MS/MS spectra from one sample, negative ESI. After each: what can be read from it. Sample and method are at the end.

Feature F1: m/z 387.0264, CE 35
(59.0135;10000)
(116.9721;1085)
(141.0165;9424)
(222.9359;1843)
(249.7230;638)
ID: Probably not a sample metabolite as such: salt cluster ion, C10H15O10Na4-. It comes off at 7.9 min.

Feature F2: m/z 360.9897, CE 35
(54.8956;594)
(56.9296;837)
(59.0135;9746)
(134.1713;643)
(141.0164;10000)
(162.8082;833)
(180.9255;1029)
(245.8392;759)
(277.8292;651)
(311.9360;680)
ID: Probably not a sample metabolite as such: salt cluster ion, C6H13O11PNa3-. It comes off at 7.9 min.

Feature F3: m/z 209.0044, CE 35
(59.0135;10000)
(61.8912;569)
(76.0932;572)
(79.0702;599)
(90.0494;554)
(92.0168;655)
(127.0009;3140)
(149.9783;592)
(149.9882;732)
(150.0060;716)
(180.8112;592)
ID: Probably not a sample metabolite as such: salt cluster ion, C5H7O6Na2-. It comes off at 8.0 min.

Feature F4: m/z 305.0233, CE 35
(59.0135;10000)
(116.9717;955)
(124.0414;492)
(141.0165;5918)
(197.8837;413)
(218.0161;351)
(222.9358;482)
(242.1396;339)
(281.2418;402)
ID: Probably not a sample metabolite as such: salt cluster ion, C8H12O8Na3-. This scan alone may not settle the call. It comes off at 8.0 min.

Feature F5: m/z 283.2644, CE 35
(59.0134;1274) "C2H3O2-"
(130.0722;385)
(266.0715;492)
(283.2637;10000) "precursor"
ID: C18H35O2-; most likely C18H36O2 as [M-H]-. No structure assigned. It comes off at 8.0 min.
Ranked candidates for C18H36O2 [M-H]-: Palmityl acetate, CCCCCCCCCCCCCCCCOC(C)=O 0.25; other 0.75

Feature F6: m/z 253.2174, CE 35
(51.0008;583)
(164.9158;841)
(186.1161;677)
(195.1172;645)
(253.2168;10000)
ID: Ion formula probably C16H29O2-. This scan alone may not settle the call. It comes off at 8.0 min.

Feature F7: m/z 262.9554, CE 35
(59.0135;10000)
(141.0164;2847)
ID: Probably not a sample metabolite as such: salt cluster ion, C4H6O8ClNa2-. The spectrum may be mixed. It comes off at 8.0 min.

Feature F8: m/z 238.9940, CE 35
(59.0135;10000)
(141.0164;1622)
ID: Probably not a sample metabolite as such: salt cluster ion, C4H9O8PNa-. The spectrum may be mixed. It comes off at 8.0 min.

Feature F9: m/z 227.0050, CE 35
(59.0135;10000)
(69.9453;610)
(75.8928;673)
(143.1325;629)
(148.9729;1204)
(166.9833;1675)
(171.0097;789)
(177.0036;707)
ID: Candidate ion formulas, none certain: C6H11O5S2- (score 0.33, explains 57%). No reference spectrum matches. The spectrum may be mixed. It comes off at 8.0 min.

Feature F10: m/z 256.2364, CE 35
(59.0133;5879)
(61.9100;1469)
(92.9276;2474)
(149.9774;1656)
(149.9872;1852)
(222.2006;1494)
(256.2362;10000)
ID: Ion formula C16H31O2-; adduct and structure open. The selected precursor is its M+1 isotope peak. It comes off at 8.0 min.

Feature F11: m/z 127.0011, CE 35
(59.0135;10000) "C2H3O2- loss of CHNaO2"
ID: Ion formula probably C3H4NaO4-. Another ion of the same compound would help confirm this. It comes off at 8.0 min.

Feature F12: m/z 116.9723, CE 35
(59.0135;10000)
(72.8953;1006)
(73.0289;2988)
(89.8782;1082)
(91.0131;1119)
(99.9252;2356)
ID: Formula: undetermined. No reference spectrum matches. It comes off at 8.0 min.

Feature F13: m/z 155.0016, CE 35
(59.0135;10000) "C2H3O2- loss of CH4O3S"
ID: Ion formula probably C3H7O5S-. This spectrum alone may not be enough to confirm it. It comes off at 8.0 min.
Ranked candidates for C3H8O5S [M-H]-: LLQ, O=S(=O)(O)CC(O)CO 0.45; 2,2-dihydroxypropane-1-sulfonic acid, CC(O)(O)CS(=O)(=O)O 0.03; other 0.52

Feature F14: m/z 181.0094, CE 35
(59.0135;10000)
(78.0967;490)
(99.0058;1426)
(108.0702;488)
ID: Probably not a sample metabolite as such: salt cluster ion, C4H7O5Na2-. This scan alone may not settle the call. It comes off at 8.0 min.

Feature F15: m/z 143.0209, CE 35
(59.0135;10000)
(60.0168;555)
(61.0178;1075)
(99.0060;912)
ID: Ion formula probably C3H3N4O3-. The spectrum may be mixed. It comes off at 8.0 min.

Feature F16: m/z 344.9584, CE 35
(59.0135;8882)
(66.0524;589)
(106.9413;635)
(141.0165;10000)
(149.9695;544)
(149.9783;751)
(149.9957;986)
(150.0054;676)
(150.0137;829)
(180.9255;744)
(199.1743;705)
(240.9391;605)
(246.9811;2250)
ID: Formula: undetermined. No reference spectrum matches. The spectrum may be mixed. It comes off at 8.0 min.

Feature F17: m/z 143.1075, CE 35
(59.0135;10000) "C2H3O2- loss of C6H12"
(60.9926;471)
(61.0178;1208)
(80.9163;312)
(99.0060;909)
(143.1074;1367) "precursor"
ID: C8H15O2-; most likely C8H16O2 as [M-H]-. No structure assigned. This scan alone may not settle the call. It comes off at 8.0 min.
Ranked candidates for C8H16O2 [M-H]-: octanoate, CCCCCCCC(=O)O 0.27; Hexyl acetate, CCCCCCOC(C)=O 0.03; other 0.70

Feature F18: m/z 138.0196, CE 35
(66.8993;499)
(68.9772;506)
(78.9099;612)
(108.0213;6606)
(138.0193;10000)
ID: C6H4NO3-; most likely C6H5NO3 as [M-H]-. No structure assigned. It comes off at 8.0 min.

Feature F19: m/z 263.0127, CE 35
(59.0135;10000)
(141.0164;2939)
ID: Probably not a sample metabolite as such: salt cluster ion, C6H10O7Na3-. This scan alone may not settle the call. The spectrum may be mixed. It comes off at 8.0 min.

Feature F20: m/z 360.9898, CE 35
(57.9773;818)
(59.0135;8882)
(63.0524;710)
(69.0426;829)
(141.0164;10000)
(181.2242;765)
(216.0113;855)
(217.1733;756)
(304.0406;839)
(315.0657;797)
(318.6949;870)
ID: Probably not a sample metabolite as such: salt cluster ion, C8H13O9Na3K-. It comes off at 8.0 min.

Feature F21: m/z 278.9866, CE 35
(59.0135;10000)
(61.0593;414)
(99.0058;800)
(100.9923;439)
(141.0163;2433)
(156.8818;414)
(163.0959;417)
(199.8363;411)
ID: Probably not a sample metabolite as such: salt cluster ion, C4H10O9PNa2-. It comes off at 8.0 min.

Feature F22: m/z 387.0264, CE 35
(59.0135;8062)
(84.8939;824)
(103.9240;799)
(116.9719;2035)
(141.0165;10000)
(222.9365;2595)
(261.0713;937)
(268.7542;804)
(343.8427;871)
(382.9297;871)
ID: Probably not a sample metabolite as such: salt cluster ion, C10H15O10Na4-. It comes off at 8.0 min.

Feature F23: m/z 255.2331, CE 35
(59.0135;3918) "C2H3O2-"
(116.9719;606)
(133.8476;302)
(255.2326;10000) "precursor"
ID: C16H31O2-; most likely C16H32O2 as [M-H]-. No structure assigned. It comes off at 8.0 min.
Ranked candidates for C16H32O2 [M-H]-: tetradecan-2-yl acetate, CCCCCCCCCCCCC(C)OC(C)=O 0.09; Tetradecyl acetate, CCCCCCCCCCCCCCOC(C)=O 0.08; tetradecan-6-yl acetate, CCCCCCCCC(CCCCC)OC(C)=O 0.06; tetradecan-7-yl acetate, CCCCCCCC(CCCCCC)OC(C)=O 0.06; other 0.71

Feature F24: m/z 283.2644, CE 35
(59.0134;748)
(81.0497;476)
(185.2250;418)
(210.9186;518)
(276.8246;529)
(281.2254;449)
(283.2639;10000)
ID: Ion formula C18H35O2-; adduct and structure open. It comes off at 8.0 min.

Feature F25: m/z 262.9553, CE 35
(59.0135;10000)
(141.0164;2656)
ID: Probably not a sample metabolite as such: salt cluster ion, C4H4O6ClF3Na-. This scan alone may not settle the call. The spectrum may be mixed. It comes off at 8.1 min.

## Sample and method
Organism or sample type: Vibrio cholerae
Mass spectrometer: Thermo Fusion Orbitrap
Strain: N16961 background
Method: hilic neg
Material: bacterial cells
This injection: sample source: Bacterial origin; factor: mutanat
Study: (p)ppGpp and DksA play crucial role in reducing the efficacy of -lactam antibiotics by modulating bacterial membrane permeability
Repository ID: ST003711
